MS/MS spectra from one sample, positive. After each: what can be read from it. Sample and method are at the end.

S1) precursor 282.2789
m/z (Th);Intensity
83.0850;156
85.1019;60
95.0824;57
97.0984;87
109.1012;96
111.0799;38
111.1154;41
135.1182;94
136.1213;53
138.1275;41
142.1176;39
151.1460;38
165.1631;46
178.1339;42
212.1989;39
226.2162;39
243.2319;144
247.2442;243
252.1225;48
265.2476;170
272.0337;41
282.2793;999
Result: Ion formula C18H36NO+; adduct and structure open. It comes off at 428 s.

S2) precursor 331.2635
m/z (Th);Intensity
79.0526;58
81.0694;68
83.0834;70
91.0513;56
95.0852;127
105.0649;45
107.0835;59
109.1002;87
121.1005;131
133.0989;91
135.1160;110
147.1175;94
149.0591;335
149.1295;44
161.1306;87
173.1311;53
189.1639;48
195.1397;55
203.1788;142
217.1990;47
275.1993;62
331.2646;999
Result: Losses from the precursor: C4H8 to 275.1993. By mass alone: 173.1311 C13H17+, 135.1160 C10H15+, 121.1005 C9H13+, 109.1002 C8H13+, 105.0649 C3H9N2O2+, 95.0852 C7H11+, 81.0694 C6H9+. It comes off at 437 s.

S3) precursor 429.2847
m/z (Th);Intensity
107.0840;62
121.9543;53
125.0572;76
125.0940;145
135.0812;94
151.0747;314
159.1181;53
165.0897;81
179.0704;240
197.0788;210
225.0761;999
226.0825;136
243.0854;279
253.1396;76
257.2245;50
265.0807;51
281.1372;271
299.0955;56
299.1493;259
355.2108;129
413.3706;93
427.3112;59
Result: Ion formula C23H41O7+; adduct and structure open. A better scan would help confirm this. It comes off at 419 s.

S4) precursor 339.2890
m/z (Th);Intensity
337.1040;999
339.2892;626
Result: Best ion formula, uncertain: C21H39O3+. A better scan would help confirm this. Some main peaks are unassigned, so the spectrum may be mixed. It comes off at 429 s.

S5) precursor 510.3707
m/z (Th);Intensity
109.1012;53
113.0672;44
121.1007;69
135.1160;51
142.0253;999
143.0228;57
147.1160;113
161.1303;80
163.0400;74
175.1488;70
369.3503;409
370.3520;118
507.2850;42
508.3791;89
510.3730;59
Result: Likely CC(C)CCCC(C)C1CCC2C3CC=C4CC(OP(=O)(O)OCCN)CCC4(C)C3CCC12C or a close isomer (C29H52NO4P, [M+H]+). Class: Steroids and steroid derivatives. It comes off at 417 s.
Chance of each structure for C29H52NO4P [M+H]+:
CC(C)CCCC(C)C1CCC2C3CC=C4CC(OP(=O)(O)OCCN)CCC4(C)C3CCC12C, p=0.34
other, p=0.66
Annotated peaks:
109.1012 C8H13+
121.1007 C9H13+
135.1160 C10H15+
142.0253 C2H9NO4P+
147.1160 C11H15+
369.3503 C27H45+
510.3730 C29H53NO4P+ precursor

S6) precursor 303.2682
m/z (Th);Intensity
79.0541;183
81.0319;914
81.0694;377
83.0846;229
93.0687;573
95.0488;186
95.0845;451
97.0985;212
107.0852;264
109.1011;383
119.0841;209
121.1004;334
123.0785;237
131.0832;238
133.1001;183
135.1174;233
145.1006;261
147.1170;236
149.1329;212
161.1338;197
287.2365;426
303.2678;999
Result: Ion formula C21H35O+; adduct and structure open. It comes off at 435 s.
Chance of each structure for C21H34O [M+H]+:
2-[(8Z,11Z)-heptadeca-8,11-dienyl]furan, CCCCCC=CCC=CCCCCCCCc1ccco1, p=0.11
other, p=0.89
Annotated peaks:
79.0541 C6H7+
81.0694 C6H9+
83.0846 C6H11+
93.0687 C7H9+
95.0488 C6H7O+
95.0845 C7H11+
107.0852 C8H11+
109.1011 C8H13+
119.0841 C9H11+
121.1004 C9H13+
133.1001 C10H13+
145.1006 C11H13+
147.1170 C11H15+
287.2365 C20H31O+ loss of CH4
303.2678 C21H35O+ precursor

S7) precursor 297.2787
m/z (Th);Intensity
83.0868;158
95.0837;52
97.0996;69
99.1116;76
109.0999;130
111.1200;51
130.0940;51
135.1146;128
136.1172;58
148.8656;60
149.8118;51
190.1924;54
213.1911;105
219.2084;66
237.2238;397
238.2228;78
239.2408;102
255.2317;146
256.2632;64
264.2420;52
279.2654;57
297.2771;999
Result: Ion formula C19H37O2+; adduct and structure open. It comes off at 421 s.

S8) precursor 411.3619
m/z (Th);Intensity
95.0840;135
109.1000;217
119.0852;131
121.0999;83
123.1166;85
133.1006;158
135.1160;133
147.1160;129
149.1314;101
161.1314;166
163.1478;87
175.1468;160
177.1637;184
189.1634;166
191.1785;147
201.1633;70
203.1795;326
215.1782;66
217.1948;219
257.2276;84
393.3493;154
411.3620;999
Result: Ion C29H47O+, likely [M+H]+ of C29H46O; structure open. It comes off at 433 s.
Chance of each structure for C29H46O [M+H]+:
CC1(C)CCC2CCC3(C)C(=CCC4C5(C)CCC(=O)C(C)(C)C5CCC43C)C2C1, p=0.29
CC1CCC2(C)CCC3(C)C(=CCC4C5(C)CCC(=O)C(C)C5CCC43C)C2C1C, p=0.03
other, p=0.68
Annotated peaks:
95.0840 C7H11+
109.1000 C8H13+
119.0852 C9H11+
121.0999 C9H13+
123.1166 C9H15+
133.1006 C10H13+
135.1160 C10H15+
147.1160 C11H15+
149.1314 C11H17+
161.1314 C12H17+
163.1478 C12H19+
175.1468 C13H19+
177.1637 C13H21+
189.1634 C14H21+
191.1785 C14H23+
201.1633 C15H21+
215.1782 C16H23+
217.1948 C16H25+
393.3493 C29H45+ loss of H2O
411.3620 C29H47O+ precursor

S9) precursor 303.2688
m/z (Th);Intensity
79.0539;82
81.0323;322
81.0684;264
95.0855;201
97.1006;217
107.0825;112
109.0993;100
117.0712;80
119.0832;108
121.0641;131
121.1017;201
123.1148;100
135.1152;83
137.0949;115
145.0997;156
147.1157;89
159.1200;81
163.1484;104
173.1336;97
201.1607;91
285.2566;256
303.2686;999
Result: Losses from the precursor: H2O to 285.2566. By mass alone: 147.1157 C11H15+, 121.0641 C8H9O+, 97.1006 C7H13+, 95.0855 C7H11+, 79.0539 C6H7+. It comes off at 437 s.

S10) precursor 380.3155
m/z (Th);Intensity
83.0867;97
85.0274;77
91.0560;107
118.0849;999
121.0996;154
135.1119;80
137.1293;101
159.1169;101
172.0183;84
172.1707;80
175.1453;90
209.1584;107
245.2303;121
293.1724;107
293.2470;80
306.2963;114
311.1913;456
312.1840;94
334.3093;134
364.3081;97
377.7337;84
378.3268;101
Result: A weak lead: FA 18:2 amide of valine, C23H41NO3, [M+H]+. It comes off at 421 s.
Annotated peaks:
85.0274 C4H5O2+
118.0849 C5H12NO2+
121.0996 C9H13+
159.1169 C12H15+
293.2470 C19H33O2+ loss of C4H9NO
334.3093 C22H40NO+ loss of CH2O2

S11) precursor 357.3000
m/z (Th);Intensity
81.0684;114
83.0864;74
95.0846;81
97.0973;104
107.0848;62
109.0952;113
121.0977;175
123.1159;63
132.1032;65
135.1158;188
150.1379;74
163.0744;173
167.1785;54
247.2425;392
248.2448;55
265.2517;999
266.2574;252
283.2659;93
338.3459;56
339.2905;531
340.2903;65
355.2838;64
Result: Ion formula C21H41O4+; adduct and structure open. A better scan would help confirm this. It comes off at 429 s.

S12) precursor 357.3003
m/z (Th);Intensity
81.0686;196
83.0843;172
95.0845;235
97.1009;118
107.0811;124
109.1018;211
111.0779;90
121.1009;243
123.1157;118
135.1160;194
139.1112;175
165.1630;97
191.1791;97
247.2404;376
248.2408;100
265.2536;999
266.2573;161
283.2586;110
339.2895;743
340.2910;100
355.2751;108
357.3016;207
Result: Ion formula C21H41O4+; adduct and structure open. A better scan would help confirm this. It comes off at 429 s.

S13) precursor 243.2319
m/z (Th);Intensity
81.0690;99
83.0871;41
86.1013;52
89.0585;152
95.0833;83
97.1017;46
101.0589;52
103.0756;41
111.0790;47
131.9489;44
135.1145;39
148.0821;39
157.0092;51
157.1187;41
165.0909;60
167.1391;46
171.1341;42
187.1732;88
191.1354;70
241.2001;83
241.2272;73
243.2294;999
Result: Ion C15H31O2+, likely [M+H]+ of C15H30O2; structure open. It comes off at 427 s.

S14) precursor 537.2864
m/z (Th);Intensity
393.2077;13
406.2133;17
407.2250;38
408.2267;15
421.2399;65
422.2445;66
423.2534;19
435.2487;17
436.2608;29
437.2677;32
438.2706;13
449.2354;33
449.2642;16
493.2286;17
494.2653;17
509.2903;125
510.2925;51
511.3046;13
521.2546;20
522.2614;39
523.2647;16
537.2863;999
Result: Ion C33H37N4O3+, likely [M+H]+ of C33H36N4O3; structure open. Class: Tetrapyrroles and derivatives. It comes off at 425 s.
Annotated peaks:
393.2077 C28H27NO+•
435.2487 C26H33N3O3+•
436.2608 C31H34NO+
437.2677 C29H33N4+
509.2903 C32H37N4O2+ loss of CO
522.2614 C32H34N4O3+•
537.2863 C33H37N4O3+ precursor

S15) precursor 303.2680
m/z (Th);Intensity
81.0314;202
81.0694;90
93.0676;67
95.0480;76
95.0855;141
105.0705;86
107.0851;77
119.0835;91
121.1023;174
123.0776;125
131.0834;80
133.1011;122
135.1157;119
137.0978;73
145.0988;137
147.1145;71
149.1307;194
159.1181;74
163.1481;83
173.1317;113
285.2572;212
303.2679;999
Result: Ion formula C21H35O+; adduct and structure open. It comes off at 438 s.

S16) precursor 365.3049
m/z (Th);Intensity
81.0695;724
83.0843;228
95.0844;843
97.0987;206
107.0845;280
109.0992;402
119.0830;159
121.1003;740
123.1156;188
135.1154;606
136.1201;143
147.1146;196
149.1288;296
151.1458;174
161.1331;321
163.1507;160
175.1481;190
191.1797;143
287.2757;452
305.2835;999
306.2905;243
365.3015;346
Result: Ion formula C23H41O3+; adduct and structure open. It comes off at 430 s.

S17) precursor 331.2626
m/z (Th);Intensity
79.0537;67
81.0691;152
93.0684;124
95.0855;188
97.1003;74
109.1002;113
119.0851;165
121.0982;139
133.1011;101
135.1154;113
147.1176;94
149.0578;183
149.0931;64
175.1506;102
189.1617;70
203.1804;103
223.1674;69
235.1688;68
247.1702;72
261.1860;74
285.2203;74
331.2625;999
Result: A weak lead: FA 22:5, C22H34O2, [M+H]+. It comes off at 438 s.

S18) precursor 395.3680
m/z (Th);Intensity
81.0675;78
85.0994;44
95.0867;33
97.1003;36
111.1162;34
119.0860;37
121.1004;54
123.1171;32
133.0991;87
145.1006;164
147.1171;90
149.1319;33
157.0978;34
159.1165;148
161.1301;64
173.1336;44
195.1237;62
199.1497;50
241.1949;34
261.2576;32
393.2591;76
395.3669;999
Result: Best ion formula, uncertain: C29H47+. A better scan would help confirm this. It comes off at 417 s.

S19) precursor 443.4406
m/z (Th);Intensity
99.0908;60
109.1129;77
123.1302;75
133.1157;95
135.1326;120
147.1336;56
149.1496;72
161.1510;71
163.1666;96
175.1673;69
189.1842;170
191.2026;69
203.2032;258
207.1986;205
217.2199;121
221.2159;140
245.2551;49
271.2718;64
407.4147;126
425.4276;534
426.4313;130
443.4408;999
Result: Losses from the precursor: H2O to 425.4276. By mass alone: 99.0908 C5H11N2+. It comes off at 422 s.

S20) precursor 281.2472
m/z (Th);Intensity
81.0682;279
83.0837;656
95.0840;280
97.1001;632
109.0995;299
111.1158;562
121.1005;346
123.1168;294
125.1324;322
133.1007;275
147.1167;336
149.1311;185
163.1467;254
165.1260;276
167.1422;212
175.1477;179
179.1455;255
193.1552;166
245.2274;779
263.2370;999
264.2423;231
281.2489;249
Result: Ion C18H33O2+, likely [M+H]+ of C18H32O2; structure open. It comes off at 434 s.

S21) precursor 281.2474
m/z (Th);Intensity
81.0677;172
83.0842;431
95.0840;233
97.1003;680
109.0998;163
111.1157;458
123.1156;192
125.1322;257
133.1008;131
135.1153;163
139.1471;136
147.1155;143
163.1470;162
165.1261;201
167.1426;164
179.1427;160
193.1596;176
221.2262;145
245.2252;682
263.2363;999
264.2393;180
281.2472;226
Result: Ion C18H33O2+, likely [M+H]+ of C18H32O2; structure open. Class: Fatty Acyls. It comes off at 432 s.
Annotated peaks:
83.0842 C6H11+
97.1003 C7H13+
109.0998 C8H13+
111.1157 C8H15+
123.1156 C9H15+
125.1322 C9H17+
133.1008 C10H13+
135.1153 C10H15+
139.1471 C10H19+
147.1155 C11H15+
163.1470 C12H19+
165.1261 C11H17O+
167.1426 C11H19O+
179.1427 C12H19O+
245.2252 C18H29+ loss of 2 H2O
263.2363 C18H31O+ loss of H2O
281.2472 C18H33O2+ precursor

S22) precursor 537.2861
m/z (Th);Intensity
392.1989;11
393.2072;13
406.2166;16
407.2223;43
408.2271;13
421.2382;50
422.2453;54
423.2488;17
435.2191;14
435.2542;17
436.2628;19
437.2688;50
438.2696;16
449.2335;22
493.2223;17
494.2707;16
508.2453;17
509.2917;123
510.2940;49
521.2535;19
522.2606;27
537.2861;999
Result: Ion C33H37N4O3+, likely [M+H]+ of C33H36N4O3; structure open. It comes off at 426 s.
Annotated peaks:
392.1989 C28H26NO+
393.2072 C28H27NO+•
421.2382 C30H31NO+•
422.2453 C30H32NO+
435.2542 C31H33NO+•
436.2628 C31H34NO+
437.2688 C29H33N4+
449.2335 C31H31NO2+•
493.2223 C30H29N4O3+ loss of C3H8
508.2453 C31H32N4O3+•
521.2535 C32H33N4O3+ loss of CH4
522.2606 C32H34N4O3+•
537.2861 C33H37N4O3+ precursor

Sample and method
Organism: Homo sapiens
MS platform: maXis
Material: feces
Study: Danone fermentation study
